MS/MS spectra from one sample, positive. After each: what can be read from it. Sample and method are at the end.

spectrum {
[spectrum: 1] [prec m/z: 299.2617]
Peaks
95.087 / 100 C7H11+
109.103 / 78 C8H13+ loss of C10H22O3
81.071 / 71 C6H9+
147.118 / 64 C11H15+ loss of C7H20O3
135.118 / 63 C10H15+ loss of C8H20O3
121.103 / 62 C9H13+ loss of C9H22O3
107.088 / 58 C8H11+ loss of C10H24O3
93.071 / 57 C7H9+
83.087 / 57 C6H11+
133.104 / 54 C10H13+ loss of C8H22O3
161.134 / 50 C12H17+ loss of C6H18O3
149.133 / 37 C11H17+ loss of C7H18O3
119.087 / 36 C9H11+ loss of C9H24O3
163.151 / 35 C12H19+ loss of C6H16O3
}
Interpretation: A weak lead: FA 18:1;O, C18H34O3, [M+H]+. Estimated probability 0.51. RT 6.7 min.

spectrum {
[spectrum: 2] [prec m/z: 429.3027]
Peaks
429.302 / 100 precursor
149.098 / 12 C10H13O+
85.030 / 10 C4H5O2+
123.083 / 9 C8H11O+
426.364 / 8
123.044 / 7
427.233 / 6
175.115 / 6 C12H15O+
151.078 / 6
121.104 / 6 C9H13+
165.095 / 6
95.086 / 6 C7H11+
175.148 / 5
93.073 / 5
}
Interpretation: Tentatively Methyl Deoxycholate, COC(=O)CCC(C)C1CCC2C3CCC4CC(O)CCC4(C)C3CC(O)C12C or a related isomer (C25H42O4, [M+Na]+). This ion alone may not settle the call. Estimated probability 0.59. RT 7.0 min.

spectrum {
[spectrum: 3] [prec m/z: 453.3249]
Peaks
453.324 / 100 precursor
115.038 / 16
123.044 / 8
361.272 / 6 C21H38NaO3+ loss of C3H8O3
121.103 / 5 C9H13+
165.092 / 5 C10H13O2+
357.283 / 5 C24H37O2+ loss of H9NaO4
209.082 / 4
151.077 / 4 C9H11O2+
137.060 / 4
149.098 / 4 C10H13O+
163.076 / 4 C10H11O2+
397.274 / 4
123.082 / 3 C8H11O+
}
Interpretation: Best ion formula, uncertain: C24H46NaO6+. This scan alone may not settle the call. Estimated probability 0.77. RT 6.9 min.
Structure candidates for C24H46O6 [M+Na]+, most likely first: Sorbitan stearate, CCCCCCCCCCCCCCCCCC(=O)OCC(O)C1OCC(O)C1O, p=20%; none of these, p=80%

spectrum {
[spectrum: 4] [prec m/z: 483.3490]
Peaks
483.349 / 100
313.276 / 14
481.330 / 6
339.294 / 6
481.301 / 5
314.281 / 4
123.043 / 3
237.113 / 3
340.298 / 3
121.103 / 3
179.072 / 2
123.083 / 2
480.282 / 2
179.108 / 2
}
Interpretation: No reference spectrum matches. No formula scored well. Small ions: 123.083 C8H11O+, 121.103 C9H13+. RT 6.7 min.

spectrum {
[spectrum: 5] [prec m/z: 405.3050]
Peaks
309.262 / 100 C23H33+ loss of C2H8O4
145.103 / 40 C11H13+
355.267 / 38 C24H35O2+ loss of CH6O2
215.183 / 25
213.166 / 23 C16H21+ loss of C9H20O4
149.134 / 22 C11H17+
337.252 / 22 C24H33O+ loss of CH8O3
201.167 / 20 C15H21+
199.152 / 20 C15H19+
310.263 / 18
161.136 / 18
227.182 / 16 C17H23+ loss of C8H18O4
147.118 / 16 C11H15+
159.120 / 15 C12H15+
}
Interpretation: [M+H]+ of C25H40O4; probably methyl (3alpha)-3-hydroxy-12-oxocholan-24-oate, COC(=O)CCC(C)C1CCC2C3CCC4CC(O)CCC4(C)C3CC(=O)C12C or a near isomer. Class: Steroids and steroid derivatives. This scan alone may not settle the call. Estimated probability 0.72. RT 6.7 min.
Structure candidates for C25H40O4 [M+H]+, most likely first: methyl (3alpha)-3-hydroxy-12-oxocholan-24-oate, COC(=O)CCC(C)C1CCC2C3CCC4CC(O)CCC4(C)C3CC(=O)C12C, p=42%; COC(=O)CCC(C)C1CCC2C3CCC4CCCCC4(C)C3C(O)C(=O)C12C, p=6%; 7b-Hydroxy-3-oxo-5b-cholan-24-oate, COC(=O)CCC(C)C1CCC2C3C(O)CC4CC(=O)CCC4(C)C3CCC12C, p=6%; COC1CCC2(C)C(CCC3C2CC(=O)C2(C)C(C(C)CCC(=O)O)CCC32)C1, p=4%; none of these, p=42%

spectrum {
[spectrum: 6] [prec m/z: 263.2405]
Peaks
95.087 / 100 C7H11+ loss of C11H20O
81.071 / 67 C6H9+ loss of C12H22O
245.230 / 57 C18H29+ loss of H2O
133.103 / 54 C10H13+ loss of C8H18O
109.103 / 47 C8H13+ loss of C10H18O
147.119 / 46 C11H15+ loss of C7H16O
119.087 / 44 C9H11+ loss of C9H20O
91.056 / 39 C7H7+ loss of C11H24O
263.241 / 36 precursor
107.087 / 35 C8H11+ loss of C10H20O
105.072 / 34 C8H9+ loss of C10H22O
93.071 / 33 C7H9+ loss of C11H22O
161.134 / 32 C12H17+ loss of C6H14O
121.103 / 32 C9H13+ loss of C9H18O
}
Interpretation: The ion is C18H31O+. Estimated probability 1.00. RT 6.8 min.

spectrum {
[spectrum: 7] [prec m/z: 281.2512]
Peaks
95.087 / 100 C7H11+ loss of C11H22O2
81.071 / 70 C6H9+
107.086 / 49 C8H11+ loss of C10H22O2
93.070 / 47 C7H9+ loss of C11H24O2
133.102 / 47 C10H13+ loss of C8H20O2
109.102 / 44 C8H13+ loss of C10H20O2
105.072 / 42 C8H9+ loss of C10H24O2
83.087 / 38 C6H11+ loss of C12H22O2
121.103 / 35 C9H13+ loss of C9H20O2
147.119 / 33 C11H15+ loss of C7H18O2
135.119 / 30 C10H15+ loss of C8H18O2
91.056 / 25 C7H7+ loss of C11H26O2
161.135 / 25
97.103 / 23 C7H13+ loss of C11H20O2
}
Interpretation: A weak lead: FA 18:1;O, C18H34O3, [M+H-H2O]+. Estimated probability 0.56. RT 6.7 min.

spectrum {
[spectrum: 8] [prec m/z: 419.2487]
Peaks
197.083 / 100 C10H13O4+
399.332 / 76
161.135 / 60 C12H17+
147.117 / 55 C11H15+
215.184 / 41
109.104 / 40 C8H13+
159.119 / 36 C12H15+
107.087 / 35 C8H11+
175.150 / 34 C13H19+
95.087 / 34 C7H11+
149.135 / 34 C11H17+
201.167 / 33 C15H21+
257.230 / 32 C19H29+ loss of C5H6O6
400.331 / 31
}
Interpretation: Best ion formula, uncertain: C24H35O6+. Estimated probability 0.88. RT 6.9 min.

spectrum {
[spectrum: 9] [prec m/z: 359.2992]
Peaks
135.119 / 100 C10H15+
149.134 / 98 C11H17+
359.298 / 69 precursor
121.103 / 61 C9H13+
107.087 / 52 C8H11+
95.087 / 50 C7H11+
163.151 / 47 C12H19+ loss of C12H20O2
109.103 / 41 C8H13+
81.072 / 29 C6H9+
195.140 / 28 C12H19O2+ loss of C12H20
147.119 / 28 C11H15+
93.071 / 23 C7H9+
161.135 / 21 C12H17+ loss of C12H22O2
189.166 / 20 C14H21+ loss of C10H18O2
}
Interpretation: Tentatively Lithocholic acid, CC(CCC(=O)O)C1CCC2C3CCC4CC(O)CCC4(C)C3CCC12C (C24H40O3, [M+H-H2O]+). Class: Steroids and steroid derivatives. Estimated probability 0.60. RT 7.0 min.
Structure candidates for C24H40O3 [M+H-H2O]+, most likely first: Lithocholic acid, CC(CCC(=O)O)C1CCC2C3CCC4CC(O)CCC4(C)C3CCC12C, p=60%; CC(CCC(=O)O)C1CCC2C3CCC4CCCC(O)C4(C)C3CCC12C, p=4%; 7alpha-Hydroxy-5beta-cholan-24-oic Acid, CC(CCC(=O)O)C1CCC2C3C(O)CC4CCCCC4(C)C3CCC12C, p=3%; none of these, p=33%

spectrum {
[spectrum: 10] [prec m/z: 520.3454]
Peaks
184.076 / 100
104.109 / 25 C5H14NO+
520.345 / 15 precursor
185.079 / 6
125.001 / 6 C2H6O4P+
86.098 / 5 C5H12N+
502.334 / 5 C26H49NO6P+ loss of H2O
337.278 / 2
258.114 / 2
}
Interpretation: Likely formula C26H50NO7P ([M+H]+, ion C26H51NO7P+). Estimated probability 0.98. RT 6.4 min.

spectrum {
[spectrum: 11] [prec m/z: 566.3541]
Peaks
146.062 / 100 C9H8NO+
192.068 / 67 C10H10NO3+
174.057 / 50 C10H8NO2+
357.283 / 22 C24H37O2+
123.043 / 21 C7H7O2+
563.364 / 15
147.065 / 12
131.073 / 11 C6H11O3+
95.086 / 9 C7H11+
137.059 / 8 C8H9O2+
564.370 / 7
149.132 / 7 C11H17+
267.123 / 7 C14H19O5+
562.865 / 7
}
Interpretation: Likely formula C34H47NO6 ([M+H]+, ion C34H48NO6+). This scan alone may not settle the call. Estimated probability 0.81. RT 6.9 min.
Structure candidates for C34H47NO6 [M+H]+, most likely first: CC(CCC(=O)O)C1CCC2C3C(O)CC4CC(OC(=O)CC5C(=O)Nc6ccccc65)CCC4(C)C3CCC12C (in silico), p=12%; CC(CCC(=O)O)C1CCC2C3CC(O)C4CC(OC(=O)CC5C(=O)Nc6ccccc65)CCC4(C)C3CCC12C (in silico), p=4%; none of these, p=84%

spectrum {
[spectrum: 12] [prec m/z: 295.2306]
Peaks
179.146 / 100 C12H19O+ loss of C6H12O2
151.114 / 87 C10H15O+ loss of C8H16O2
93.072 / 71 C7H9+
95.087 / 65 C7H11+
119.087 / 50 C9H11+ loss of C9H20O3
107.087 / 45 C8H11+ loss of C10H20O3
91.056 / 45 C7H7+
79.056 / 45 C6H7+
121.103 / 43 C9H13+ loss of C9H18O3
81.072 / 40 C6H9+
135.120 / 38
109.103 / 37 C8H13+ loss of C10H18O3
161.135 / 36 C12H17+ loss of C6H14O3
133.103 / 34 C10H13+ loss of C8H18O3
}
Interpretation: Likely formula C18H30O3 ([M+H]+, ion C18H31O3+). Estimated probability 0.81. RT 6.8 min.

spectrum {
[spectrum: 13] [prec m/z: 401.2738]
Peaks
151.078 / 100 C9H11O2+
191.109 / 48 C12H15O2+
205.125 / 18 C13H17O2+ loss of C12H20O2
152.081 / 11
177.094 / 8 C11H13O2+
192.113 / 5
123.082 / 5 C8H11O+
135.120 / 3
121.103 / 3
109.103 / 3
187.115 / 2
203.110 / 2
165.092 / 2
}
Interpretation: Tentatively 11'-carboxy-gamma-tocotrienol, CC(=CCCC1(C)CCc2cc(O)c(C)c(C)c2O1)CCC=C(C)CCC(=O)O (C25H36O4, [M+H]+). Estimated probability 0.57. RT 7.1 min.
Structure candidates for C25H36O4 [M+H]+, most likely first: 11'-carboxy-gamma-tocotrienol, CC(=CCCC1(C)CCc2cc(O)c(C)c(C)c2O1)CCC=C(C)CCC(=O)O, p=57%; none of these, p=43%

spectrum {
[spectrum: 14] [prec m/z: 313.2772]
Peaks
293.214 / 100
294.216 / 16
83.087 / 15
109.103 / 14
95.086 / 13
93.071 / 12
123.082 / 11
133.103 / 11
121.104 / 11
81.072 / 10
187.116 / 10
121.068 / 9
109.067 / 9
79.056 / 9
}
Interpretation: Best ion formula, uncertain: C19H37O3+. This scan alone may not settle the call. Much of the strong signal is not assigned to this ion. RT 6.4 min.

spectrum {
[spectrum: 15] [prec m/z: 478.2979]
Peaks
337.275 / 100 C21H37O3+ loss of C2H8NO4P
149.098 / 60 C10H13O+
184.077 / 45 C12H10NO+
338.282 / 35 C17H41NO3P+ loss of C6H4O4
165.093 / 28 C10H13O2+
123.081 / 21 C8H11O+
151.077 / 20 C9H11O2+
306.280 / 20 C20H36NO+ loss of C3H9O6P
109.103 / 20 C8H13+
189.128 / 19 C13H17O+
104.109 / 18 C5H14NO+
307.284 / 14
145.104 / 13
149.134 / 12 C11H17+
}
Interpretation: The ion is C23H45NO7P+. Class: Glycerophospholipids. This scan alone may not settle the call. Estimated probability 0.97. RT 6.4 min.

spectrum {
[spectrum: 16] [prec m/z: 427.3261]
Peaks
151.078 / 100 C9H11O2+
191.110 / 27 C12H15O2+
205.125 / 12 C13H17O2+
339.225 / 9
152.081 / 8
123.082 / 7 C8H11O+
165.093 / 7 C10H13O2+
135.118 / 7 C10H15+
177.095 / 6
149.099 / 5 C10H13O+
137.062 / 5 C8H9O2+
192.113 / 5
357.235 / 4
321.216 / 4
}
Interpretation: Best ion formula, uncertain: C28H43O3+. Estimated probability 0.82. RT 7.2 min.
Structure candidates for C28H42O3 [M+H]+, most likely first: 13'-Hydroxy-gamma-tocotrienol, CC(=CCCC(C)=CCCC(C)=CCCC1(C)CCc2cc(O)c(C)c(C)c2O1)CO, p=30%; none of these, p=70%

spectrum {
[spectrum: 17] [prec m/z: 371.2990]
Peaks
369.246 / 100
133.103 / 53 C10H13+
161.134 / 36 C12H17+
109.102 / 29 C8H13+
195.121 / 27
214.141 / 25
147.118 / 24 C11H15+
371.298 / 23 precursor
105.070 / 23 C8H9+
121.103 / 21 C9H13+
119.088 / 21
189.165 / 20 C14H21+ loss of C11H18O2
183.119 / 20 C14H15+ loss of C11H24O2
197.133 / 18 C15H17+ loss of C10H22O2
}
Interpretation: Best ion formula, uncertain: C25H39O2+. Estimated probability 0.54. RT 6.4 min.

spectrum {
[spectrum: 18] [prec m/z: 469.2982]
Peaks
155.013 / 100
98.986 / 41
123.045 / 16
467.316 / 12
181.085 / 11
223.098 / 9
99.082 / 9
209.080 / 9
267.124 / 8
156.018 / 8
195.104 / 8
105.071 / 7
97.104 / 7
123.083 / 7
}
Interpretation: Best ion formula, uncertain: C22H46O8P+. RT 6.9 min.

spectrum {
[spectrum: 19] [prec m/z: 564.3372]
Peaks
146.061 / 100 C9H8NO+
355.268 / 82 C24H35O2+
192.068 / 77 C10H10NO3+
174.057 / 65 C10H8NO2+
356.267 / 21
147.066 / 18
193.071 / 12
561.340 / 11
109.102 / 9 C8H13+
175.061 / 9
357.280 / 8 C24H37O2+
209.132 / 8 C16H17+
137.061 / 8 C8H9O2+
128.052 / 8 C9H6N+
}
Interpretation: Likely formula C34H45NO6 ([M+H]+, ion C34H46NO6+). Estimated probability 0.84. RT 6.2 min.
Structure candidates for C34H45NO6 [M+H]+, most likely first: CC(CCC(=O)O)C1CCC2C3C(=O)CC4CC(OC(=O)CC5C(=O)Nc6ccccc65)CCC4(C)C3CCC12C (in silico), p=19%; none of these, p=81%

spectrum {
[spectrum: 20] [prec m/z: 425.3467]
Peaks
149.098 / 100 C10H13O+
189.130 / 60 C13H17O+
175.115 / 20 C12H15O+
150.101 / 17
203.147 / 14
309.262 / 10 C23H33+ loss of C6H12O2
190.134 / 9
145.104 / 8
121.102 / 7 C9H13+
425.348 / 7 precursor
123.045 / 7 C7H7O2+
149.135 / 7 C11H17+
107.086 / 6 C8H11+
355.264 / 6 C24H35O2+ loss of C5H10
}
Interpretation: Likely formula C29H44O2 ([M+H]+, ion C29H45O2+). This scan alone may not settle the call. Estimated probability 0.74. RT 6.7 min.
Structure candidates for C29H44O2 [M+H]+, most likely first: alpha-Tocotrienol, CC(C)=CCCC(C)=CCCC(C)=CCCC1(C)CCc2c(C)c(O)c(C)c(C)c2O1, p=34%; CC(=CCCC(C)=CCCC(C)=CCCC1(C)CCc2c(C)cc(C)c(C)c2O1)CO (in silico), p=8%; none of these, p=58%

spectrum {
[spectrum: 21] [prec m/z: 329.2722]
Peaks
279.235 / 100 C18H31O2+ loss of CH6O2
121.103 / 81 C9H13+
95.087 / 81 C7H11+
261.225 / 75 C18H29O+ loss of CH8O3
135.119 / 62 C10H15+ loss of C9H22O4
109.103 / 59 C8H13+
81.071 / 43 C6H9+
107.087 / 38 C8H11+
93.071 / 37 C7H9+
105.071 / 35 C8H9+
149.133 / 29 C11H17+ loss of C8H20O4
133.102 / 27 C10H13+ loss of C9H24O4
161.136 / 26
123.119 / 25 C9H15+
}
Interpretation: A weak lead: FA 18:1;O2 methyl ester, C19H36O4, [M+H]+. This scan alone may not settle the call. Estimated probability 0.63. RT 6.5 min.

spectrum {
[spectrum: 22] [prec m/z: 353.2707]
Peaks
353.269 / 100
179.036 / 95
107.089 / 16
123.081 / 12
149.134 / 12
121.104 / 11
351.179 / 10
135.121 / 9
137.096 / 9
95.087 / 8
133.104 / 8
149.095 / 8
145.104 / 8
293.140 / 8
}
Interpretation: The ion is C21H37O4+. This scan alone may not settle the call. RT 6.3 min.

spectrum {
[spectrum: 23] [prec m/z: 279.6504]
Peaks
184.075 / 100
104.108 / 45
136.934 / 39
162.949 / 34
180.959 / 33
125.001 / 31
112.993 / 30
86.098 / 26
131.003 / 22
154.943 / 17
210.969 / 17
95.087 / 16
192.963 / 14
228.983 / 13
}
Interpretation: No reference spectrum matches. No formula scored well. RT 6.4 min.

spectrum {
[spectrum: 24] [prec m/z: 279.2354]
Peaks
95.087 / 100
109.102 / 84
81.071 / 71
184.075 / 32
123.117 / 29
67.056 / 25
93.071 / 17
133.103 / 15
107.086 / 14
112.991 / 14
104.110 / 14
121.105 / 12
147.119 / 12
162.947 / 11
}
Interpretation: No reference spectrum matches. No formula scored well. Small ions: 109.102 C8H13+, 95.087 C7H11+, 93.071 C7H9+, 81.071 C6H9+, 67.056 C5H7+. RT 6.5 min.

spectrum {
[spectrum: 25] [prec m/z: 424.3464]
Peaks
149.098 / 100 C10H13O+
189.130 / 21 C13H17O+
424.345 / 16 precursor
85.030 / 11 C4H5O2+
175.113 / 9 C12H15O+
203.146 / 8 C14H19O+
159.118 / 7 C12H15+
150.103 / 7
151.078 / 6 C9H11O2+
109.103 / 5 C8H13+
121.102 / 5 C9H13+
335.194 / 5
237.113 / 5
190.131 / 5
}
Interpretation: Likely the lipid CAR 18:2 (C25H46NO4, [M]+). This scan alone may not settle the call. Estimated probability 0.74. RT 6.6 min.

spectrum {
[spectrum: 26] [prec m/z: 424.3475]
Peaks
371.298 / 100 C25H39O2+ loss of 2 H2O + NH3
175.114 / 32 C12H15O+
372.303 / 29
151.078 / 29 C9H11O2+
147.119 / 26 C11H15+
121.102 / 20 C9H13+
235.172 / 19 C15H23O2+ loss of C10H23NO2
215.182 / 19 C16H23+
205.125 / 18 C13H17O2+
135.119 / 16 C10H15+
149.135 / 15 C11H17+
135.082 / 15 C9H11O+
85.029 / 14 C4H5O2+
109.102 / 14 C8H13+
}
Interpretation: [M+NH4]+ of C25H42O4; probably Methyl Deoxycholate, COC(=O)CCC(C)C1CCC2C3CCC4CC(O)CCC4(C)C3CC(O)C12C or a near isomer. This scan alone may not settle the call. Estimated probability 0.74. RT 7.0 min.
Structure candidates for C25H42O4 [M+NH4]+, most likely first: Methyl Deoxycholate, COC(=O)CCC(C)C1CCC2C3CCC4CC(O)CCC4(C)C3CC(O)C12C, p=31%; COC(=O)CCC(C)C1CCC2C3C(O)CC4CC(O)CCC4(C)C3CCC12C, p=6%; COC(=O)CCC(C)C1CCC2C3CC(O)C4CC(O)CCC4(C)C3CCC12C, p=3%; COC(=O)CCC(C)C1CCC2C3CCC4CC(O)CCC4(C)C3C(O)CC12C, p=3%; none of these, p=57%

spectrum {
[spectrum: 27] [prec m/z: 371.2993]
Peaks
371.298 / 100 precursor
161.135 / 90 C12H17+
135.118 / 75 C10H15+
133.104 / 70 C10H13+
147.119 / 67 C11H15+
121.102 / 65 C9H13+
215.182 / 62 C16H23+ loss of C9H16O2
149.135 / 61 C11H17+
107.087 / 57 C8H11+
119.087 / 51 C9H11+
187.150 / 51 C14H19+ loss of C11H20O2
159.119 / 50 C12H15+
105.071 / 49 C8H9+
109.103 / 49 C8H13+
}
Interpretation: Likely formula C25H42O4 ([M+H-2H2O]+, ion C25H39O2+). This scan alone may not settle the call. Estimated probability 0.73. RT 7.0 min.
Structure candidates, most likely first: COC(=O)CCC(C)C1CCC2C3CCC4C=CCCC4(C)C3CC(O)C12C as [M+H-H2O]+, p=16%; BIDD:PXR0105, COC(=O)CCC(C)C1CCC2C3CCC4CC(=O)CCC4(C)C3CCC12C as [M+H-H2O]+, p=7%; COC(=O)CCC(C)C1CCC2C3CCC4C=CCCC4(C)C3C=CC12C as [M+H]+, p=4%; COC1CC2C(CCC3CC(O)CCC32C)C2CCC(C(C)CCC(=O)O)C12C as [M+H-2H2O]+, p=4%; COC1CCC2(C)C(C1)CC(O)C1C2CCC2(C)C(C(C)CCC(=O)O)CCC12 as [M+H-2H2O]+, p=3%; none of these, p=66%

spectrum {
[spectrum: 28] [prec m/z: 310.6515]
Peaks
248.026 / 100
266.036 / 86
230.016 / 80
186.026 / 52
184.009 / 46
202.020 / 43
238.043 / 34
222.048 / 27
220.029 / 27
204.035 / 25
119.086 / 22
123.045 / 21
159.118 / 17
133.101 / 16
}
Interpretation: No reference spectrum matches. No formula scored well. RT 6.2 min.

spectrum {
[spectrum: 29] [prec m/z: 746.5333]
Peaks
131.072 / 100 C6H11O3+
189.114 / 15 C9H17O4+
103.077 / 12 C5H11O2+
117.093 / 10 C6H13O2+
679.470 / 10 C35H67O12+ loss of CH9NO2
175.135 / 8 C9H19O3+
132.075 / 7
247.157 / 6 C12H23O5+
746.531 / 6 precursor
305.198 / 3
680.474 / 2
233.176 / 2
729.505 / 2
}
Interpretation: Likely formula C36H72O14 ([M+NH4]+, ion C36H76NO14+). Estimated probability 0.73. RT 6.3 min.
Structure candidates for C36H72O14 [M+NH4]+, most likely first: CC(O)COC(C)COC(C)COC(C)COC(C)COC(C)COC(C)COC(C)COC(C)COC(C)COC(C)COC(C)C(=O)O (in silico), p=10%; CC(O)COC(C)COC(C)COC(C)COC(C)COC(C)COC(C)COC(C)COC(C)COC(C)COC(C)COCCC(=O)O, p=5%; none of these, p=85%

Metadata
Source: Mus musculus
MS platform: maXis
Preparation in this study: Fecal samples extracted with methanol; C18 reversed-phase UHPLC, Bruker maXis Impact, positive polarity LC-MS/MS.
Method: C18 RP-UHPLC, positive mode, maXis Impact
Extract: methanol
Material: feces
Title: SEED Mouse Fecal
MassIVE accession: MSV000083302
